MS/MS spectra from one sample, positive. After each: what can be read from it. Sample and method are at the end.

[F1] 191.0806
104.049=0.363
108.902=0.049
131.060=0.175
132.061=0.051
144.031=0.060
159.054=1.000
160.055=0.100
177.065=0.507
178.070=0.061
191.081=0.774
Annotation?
C10H11N2O2+; most likely C10H10N2O2 as [M+H]+. No structure assigned. Observed at 242 s.
Peaks:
  m/z 191.081 C10H11N2O2+ precursor
  m/z 177.065 C9H9N2O2+
  m/z 159.054 C9H7N2O+
  m/z 131.060 C8H7N2+
  m/z 104.049 C7H6N+

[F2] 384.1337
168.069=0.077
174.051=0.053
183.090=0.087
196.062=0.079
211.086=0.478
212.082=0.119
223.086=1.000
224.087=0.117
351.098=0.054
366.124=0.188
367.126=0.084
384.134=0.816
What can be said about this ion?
Neutral losses: H2O to 366.124. Tentative formulas, best first: C21H17F3N3O+ (score 0.67, explains 100%); C14H28NO7P2+ (score 0.11, explains 100%). Top candidate: [M+H]+ of C21H16F3N3O. If C21H17F3N3O+: peaks explained: 366.124 C21H15F3N3+, 223.086 C14H11N2O+, 212.082 C12H10N3O+, 211.086 C13H11N2O+, 183.090 C12H11N2+, 174.051 C8H7F3N+. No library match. Observed at 252 s.

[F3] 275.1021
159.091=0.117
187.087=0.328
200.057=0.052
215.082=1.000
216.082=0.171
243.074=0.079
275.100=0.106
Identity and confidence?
C14H15N2O4+; most likely C14H14N2O4 as [M+H]+. No structure assigned. Observed at 284 s.
Peaks:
  m/z 275.100 C14H15N2O4+ precursor
  m/z 243.074 C13H11N2O3+
  m/z 215.082 C12H11N2O2+
  m/z 187.087 C11H11N2O+
  m/z 159.091 C10H11N2+

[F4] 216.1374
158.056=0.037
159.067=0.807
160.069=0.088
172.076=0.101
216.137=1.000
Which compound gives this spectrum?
[M+H]+ of C14H17NO; best candidate, uncertain: Pseudane V, CCCCCc1cc(=O)c2ccccc2[nH]1. Class: Quinolines and derivatives. Observed at 289 s.
Possible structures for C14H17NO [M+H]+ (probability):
  Pseudane V, CCCCCc1cc(=O)c2ccccc2[nH]1 55%
  2-isopentylquinoline-4-one, CC(C)CCc1cc(=O)c2ccccc2[nH]1 10%
  not listed 35%
Peaks:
  m/z 216.137 C14H18NO+ precursor
  m/z 172.076 C11H10NO+

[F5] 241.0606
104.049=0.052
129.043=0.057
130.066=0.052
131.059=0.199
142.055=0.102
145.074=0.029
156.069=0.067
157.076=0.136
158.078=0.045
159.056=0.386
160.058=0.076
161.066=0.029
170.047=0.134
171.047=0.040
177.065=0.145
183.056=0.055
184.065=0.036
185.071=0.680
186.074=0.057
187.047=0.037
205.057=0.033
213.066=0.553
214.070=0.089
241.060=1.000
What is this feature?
C13H9N2O3+; most likely C13H8N2O3 as [M+H]+. No structure assigned. Observed at 292 s.
Peaks:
  m/z 241.060 C13H9N2O3+ precursor
  m/z 213.066 C12H9N2O2+
  m/z 185.071 C11H9N2O+
  m/z 183.056 C11H7N2O+
  m/z 157.076 C10H9N2+
  m/z 129.043 C8H5N2+
  m/z 104.049 C7H6N+

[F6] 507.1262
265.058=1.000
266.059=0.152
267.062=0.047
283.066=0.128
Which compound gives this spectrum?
Tentative formulas, best first: C27H23O10+ (score 0.16, explains 100%). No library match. Observed at 303 s.

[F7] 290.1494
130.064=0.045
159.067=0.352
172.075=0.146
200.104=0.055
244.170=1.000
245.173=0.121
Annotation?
Composition C18H21NNaO+; not identified further. Another ion of the same compound would help confirm this. Some main peaks are unassigned, so the spectrum may be mixed. Observed at 355 s.

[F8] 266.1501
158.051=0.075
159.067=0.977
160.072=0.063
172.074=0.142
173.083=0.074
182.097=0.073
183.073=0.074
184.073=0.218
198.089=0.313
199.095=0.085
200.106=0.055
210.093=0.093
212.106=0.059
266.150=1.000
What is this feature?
Neutral losses: C5H8 to 198.089. Tentative formulas, best first: C13H20N3O3+ (score 0.72, explains 77%). Top candidate: [M+H]+ of C13H19N3O3. If C13H20N3O3+: fragments: 198.089 C8H12N3O3+, 172.074 C11H10NO+. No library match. Observed at 356 s.

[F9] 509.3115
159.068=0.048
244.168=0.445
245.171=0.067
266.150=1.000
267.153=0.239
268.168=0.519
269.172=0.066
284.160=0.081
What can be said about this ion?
Best ion formula, uncertain: C32H42N2NaO2+. Observed at 356 s.
Peaks:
  m/z 284.160 C16H23NNaO2+
  m/z 266.150 C16H21NNaO+

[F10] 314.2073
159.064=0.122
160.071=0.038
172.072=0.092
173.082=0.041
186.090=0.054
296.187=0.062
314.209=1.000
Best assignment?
Composition C20H28NO2+; not identified further. This scan alone may not settle the call. Observed at 361 s.

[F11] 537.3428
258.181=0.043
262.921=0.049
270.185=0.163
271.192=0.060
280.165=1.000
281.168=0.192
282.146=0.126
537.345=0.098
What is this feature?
[2M+Na]+ of C17H23NO; best candidate, uncertain: 2-n-octyl-4-hydroxyquinoline, CCCCCCCCc1cc(=O)c2ccccc2[nH]1. Class: Quinolines and derivatives. Another ion of the same compound would help confirm this. Observed at 384 s.
Peaks:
  m/z 537.345 C34H46N2NaO2+ precursor
  m/z 280.165 C17H23NNaO+
  m/z 258.181 C15H25NNaO+

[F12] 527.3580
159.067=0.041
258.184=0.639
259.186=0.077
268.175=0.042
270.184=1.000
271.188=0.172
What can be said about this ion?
Best ion formula, uncertain: C35H47N2O2+. Observed at 384 s.
Peaks:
  m/z 270.184 C18H24NO+
  m/z 258.184 C17H24NO+

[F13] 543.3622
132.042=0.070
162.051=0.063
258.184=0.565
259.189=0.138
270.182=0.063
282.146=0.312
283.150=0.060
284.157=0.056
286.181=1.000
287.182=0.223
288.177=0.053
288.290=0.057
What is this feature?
Tentative formulas, best first: C28H51N2O8+ (score 0.13, explains 100%). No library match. Observed at 384 s.

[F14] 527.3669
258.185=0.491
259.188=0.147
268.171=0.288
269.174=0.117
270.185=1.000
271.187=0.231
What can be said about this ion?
Best ion formula, uncertain: C35H47N2O2+. Observed at 386 s.
Peaks:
  m/z 270.185 C18H24NO+
  m/z 268.171 C18H22NO+
  m/z 258.185 C17H24NO+

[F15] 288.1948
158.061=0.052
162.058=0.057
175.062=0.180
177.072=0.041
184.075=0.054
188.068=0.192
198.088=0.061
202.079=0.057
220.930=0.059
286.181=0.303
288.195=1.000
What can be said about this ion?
Best ion formula, uncertain: C18H26NO2+. Observed at 389 s.

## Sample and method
Listed for the study as a whole: Pseudomonas, Stenotrophomonas, Achromobacter
Instrument: maXis
Health: cystic fibrosis lung isolate
Material: bacterial culture
Data set: MicrobialIsolates CFlungs
